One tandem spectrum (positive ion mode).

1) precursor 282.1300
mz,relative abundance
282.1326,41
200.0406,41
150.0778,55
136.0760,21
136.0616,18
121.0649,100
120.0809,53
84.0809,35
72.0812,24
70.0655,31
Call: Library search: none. No formula scored well. By mass alone: 136.0616 C5H6N5+, 120.0809 C8H10N+, 84.0809 C5H10N+, 72.0812 C4H10N+, 70.0655 C4H8N+. Possible markers: 136.0616 (protonated adenine), 120.0809 (phenylalanine immonium), 84.0809 (lysine or pipecolate immonium). Eluted at 26 s.

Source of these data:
Source: Homo sapiens
MS platform: Q Exactive
Preparation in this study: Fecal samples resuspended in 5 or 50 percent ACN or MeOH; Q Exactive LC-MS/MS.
Extract: 50% acetonitrile
Material: feces
Title: Fecal characterization test dataset
